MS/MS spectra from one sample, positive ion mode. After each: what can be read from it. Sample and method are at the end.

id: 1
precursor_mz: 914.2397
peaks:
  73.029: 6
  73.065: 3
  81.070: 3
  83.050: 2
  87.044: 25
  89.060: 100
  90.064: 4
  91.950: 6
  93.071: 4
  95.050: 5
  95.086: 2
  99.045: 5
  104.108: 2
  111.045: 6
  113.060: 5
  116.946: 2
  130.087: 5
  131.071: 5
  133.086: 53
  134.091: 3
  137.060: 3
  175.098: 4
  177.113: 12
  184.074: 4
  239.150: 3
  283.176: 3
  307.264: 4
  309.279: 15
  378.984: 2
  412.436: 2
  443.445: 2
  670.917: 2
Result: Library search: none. No formula scored well. Low-mass fragments fit 111.045 C6H7O2+, 89.060 C4H9O2+, 87.044 C4H7O2+, 73.029 C3H5O2+. Possible markers: 89.060 (polyethylene glycol unit). The spectrum may be mixed. Retention time: 141 s. Collision energy 27.5.

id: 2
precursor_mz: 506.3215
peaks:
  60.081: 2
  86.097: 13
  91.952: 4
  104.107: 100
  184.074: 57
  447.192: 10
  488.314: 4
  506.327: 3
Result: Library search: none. Formula candidates: C25H49NO7P+, score 0.53; C27H44N3O6+, score 0.15. Top candidate: [M+H]+ of C25H48NO7P. If C25H49NO7P+: assigned ions: 184.074 C5H15NO4P+, 104.107 C5H14NO+, 86.097 C5H12N+. The spectrum may be mixed. Retention time: 141 s. Collision energy 27.5.

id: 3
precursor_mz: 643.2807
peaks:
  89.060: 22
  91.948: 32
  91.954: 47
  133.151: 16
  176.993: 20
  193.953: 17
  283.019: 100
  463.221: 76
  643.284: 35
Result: Ion formula C29H49NaO12P+; adduct and structure open. This scan alone may not settle the call. Retention time: 141 s. Collision energy 27.5.

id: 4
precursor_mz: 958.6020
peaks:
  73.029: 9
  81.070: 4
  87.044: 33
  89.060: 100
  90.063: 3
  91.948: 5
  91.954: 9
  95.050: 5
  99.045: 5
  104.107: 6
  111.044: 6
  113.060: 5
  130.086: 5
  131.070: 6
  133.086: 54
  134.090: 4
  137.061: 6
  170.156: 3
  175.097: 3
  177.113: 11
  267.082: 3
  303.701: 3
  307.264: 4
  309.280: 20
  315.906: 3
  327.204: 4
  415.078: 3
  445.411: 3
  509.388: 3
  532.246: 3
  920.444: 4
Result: Best ion formula, uncertain: C44H92N2NaO14P2+. The selected precursor is its M+1 isotope peak. The spectrum may be mixed. Retention time: 143 s. Collision energy 27.5.

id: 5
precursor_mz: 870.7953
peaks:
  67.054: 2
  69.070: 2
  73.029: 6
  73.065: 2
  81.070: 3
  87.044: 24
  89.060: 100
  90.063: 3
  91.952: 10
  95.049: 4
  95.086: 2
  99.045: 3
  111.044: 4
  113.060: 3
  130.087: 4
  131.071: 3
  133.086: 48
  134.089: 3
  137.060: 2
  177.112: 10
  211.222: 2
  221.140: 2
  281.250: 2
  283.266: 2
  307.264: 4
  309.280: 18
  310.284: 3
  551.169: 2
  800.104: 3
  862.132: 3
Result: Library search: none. No formula scored well. Low-mass fragments fit 89.060 C4H9O2+, 87.044 C4H7O2+, 73.029 C3H5O2+. Possible markers: 89.060 (polyethylene glycol unit). The spectrum may be mixed. Retention time: 143 s. Collision energy 27.5.

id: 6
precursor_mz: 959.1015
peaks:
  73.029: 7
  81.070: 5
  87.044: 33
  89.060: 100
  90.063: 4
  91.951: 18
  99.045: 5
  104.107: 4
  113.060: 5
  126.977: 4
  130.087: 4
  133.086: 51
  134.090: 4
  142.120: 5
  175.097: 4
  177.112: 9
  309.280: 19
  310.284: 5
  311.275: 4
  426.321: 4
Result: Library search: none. No formula scored well. Low-mass fragments fit 99.045 C5H7O2+, 89.060 C4H9O2+, 87.044 C4H7O2+, 73.029 C3H5O2+. Possible markers: 89.060 (polyethylene glycol unit). The spectrum may be mixed. Retention time: 143 s. Collision energy 27.5.

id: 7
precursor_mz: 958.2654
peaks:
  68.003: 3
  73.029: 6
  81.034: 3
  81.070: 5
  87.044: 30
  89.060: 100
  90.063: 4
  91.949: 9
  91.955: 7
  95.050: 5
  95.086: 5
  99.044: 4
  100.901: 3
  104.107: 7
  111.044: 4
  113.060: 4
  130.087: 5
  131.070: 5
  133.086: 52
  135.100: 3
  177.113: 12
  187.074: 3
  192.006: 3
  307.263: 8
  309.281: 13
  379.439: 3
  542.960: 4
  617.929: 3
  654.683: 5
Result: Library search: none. No formula scored well. Low-mass fragments fit 104.107 C5H14NO+, 95.086 C7H11+, 89.060 C4H9O2+, 87.044 C4H7O2+, 73.029 C3H5O2+. Possible markers: 89.060 (polyethylene glycol unit). The spectrum may be mixed. Retention time: 144 s. Collision energy 27.5.

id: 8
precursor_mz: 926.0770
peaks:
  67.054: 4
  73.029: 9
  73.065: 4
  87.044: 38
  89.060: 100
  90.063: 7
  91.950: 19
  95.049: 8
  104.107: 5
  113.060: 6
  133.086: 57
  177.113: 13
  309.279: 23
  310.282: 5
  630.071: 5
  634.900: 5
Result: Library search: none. No formula scored well. Low-mass fragments fit 104.107 C5H14NO+, 89.060 C4H9O2+, 87.044 C4H7O2+, 73.029 C3H5O2+. Possible markers: 89.060 (polyethylene glycol unit). The spectrum may be mixed. Retention time: 144 s. Collision energy 27.5.

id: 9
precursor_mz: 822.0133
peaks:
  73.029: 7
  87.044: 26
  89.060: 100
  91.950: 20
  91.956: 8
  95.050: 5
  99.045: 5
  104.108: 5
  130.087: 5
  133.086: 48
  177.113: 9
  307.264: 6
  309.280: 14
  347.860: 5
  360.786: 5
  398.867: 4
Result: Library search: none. No formula scored well. Low-mass fragments fit 104.108 C5H14NO+, 89.060 C4H9O2+, 87.044 C4H7O2+, 73.029 C3H5O2+. Possible markers: 89.060 (polyethylene glycol unit). Retention time: 144 s. Collision energy 27.5.

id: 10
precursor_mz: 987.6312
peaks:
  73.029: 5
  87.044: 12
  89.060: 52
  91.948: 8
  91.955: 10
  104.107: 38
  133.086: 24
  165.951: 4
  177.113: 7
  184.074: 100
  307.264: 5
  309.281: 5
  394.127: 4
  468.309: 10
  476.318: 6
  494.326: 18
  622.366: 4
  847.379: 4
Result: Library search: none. No formula scored well. Low-mass fragments fit 104.107 C5H14NO+, 89.060 C4H9O2+, 87.044 C4H7O2+. Possible markers: 104.107 (choline), 89.060 (polyethylene glycol unit). Retention time: 144 s. Collision energy 27.5.

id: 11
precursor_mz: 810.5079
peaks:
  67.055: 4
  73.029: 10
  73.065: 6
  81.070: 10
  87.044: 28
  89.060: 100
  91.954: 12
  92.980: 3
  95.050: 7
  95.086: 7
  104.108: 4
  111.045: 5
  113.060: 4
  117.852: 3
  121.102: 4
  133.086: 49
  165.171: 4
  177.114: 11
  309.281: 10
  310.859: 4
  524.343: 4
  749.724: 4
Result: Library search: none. No formula scored well. Low-mass fragments fit 95.086 C7H11+, 89.060 C4H9O2+, 87.044 C4H7O2+, 81.070 C6H9+, 73.029 C3H5O2+. Possible markers: 89.060 (polyethylene glycol unit). Retention time: 144 s. Collision energy 27.5.

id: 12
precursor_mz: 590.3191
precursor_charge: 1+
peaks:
  59.027: 4
  86.097: 18  # C5H12N+
  91.950: 2
  104.107: 100  # C5H14NO+
  146.982: 27  # C2H5NaO4P+
  385.275: 4
  407.257: 7
  487.225: 3
  531.250: 76  # C27H41NaO7P+ loss of C3H9N
Result: Tentatively the lipid LPC 22:6 (C30H50NO7P, [M+Na]+). Retention time: 147 s. Collision energy 27.5.

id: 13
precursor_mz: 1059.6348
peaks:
  86.097: 25  # C5H12N+
  89.060: 5
  91.949: 4
  104.107: 100  # C5H14NO+
  133.087: 3
  146.982: 45
  298.312: 2
  311.258: 4
  361.273: 5
  383.257: 12
  457.234: 77
  481.235: 4
  483.245: 7
  507.250: 65
  516.309: 23
  550.330: 2
  566.245: 2
  566.325: 27
  747.161: 2
Result: Best ion formula, uncertain: C54H97N2O14P2+. Another ion of the same compound would help confirm this. Retention time: 147 s. Collision energy 27.5.

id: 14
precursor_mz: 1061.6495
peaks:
  86.097: 26  # C5H12N+
  89.060: 4
  91.950: 3
  104.107: 30  # C5H14NO+
  146.982: 79  # C2H5NaO4P+
  184.074: 35
  188.009: 3
  198.090: 3
  337.275: 27
  359.256: 10
  476.314: 2
  483.250: 100
  494.326: 6
  542.323: 61
  568.341: 7
Result: Best ion formula, uncertain: C52H100N2NaO14P2+. Retention time: 148 s. Collision energy 27.5.

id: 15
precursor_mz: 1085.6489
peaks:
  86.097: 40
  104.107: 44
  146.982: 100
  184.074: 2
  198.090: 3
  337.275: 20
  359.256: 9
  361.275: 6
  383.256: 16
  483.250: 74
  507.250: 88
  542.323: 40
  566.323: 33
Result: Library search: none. No formula scored well. Low-mass fragments fit 104.107 C5H14NO+, 86.097 C5H12N+. Possible markers: 104.107 (choline). Retention time: 148 s. Collision energy 27.5.

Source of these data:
Sample origin: Mus musculus
Instrument: Thermo Q Exactive Orbitrap
Run details: medium: high-fat diet; material: blood plasma; treatment: vehicle; chromatography: Reversed phase; Thermo Acclaim C30 (150 x 2.1mm,3um)
Study: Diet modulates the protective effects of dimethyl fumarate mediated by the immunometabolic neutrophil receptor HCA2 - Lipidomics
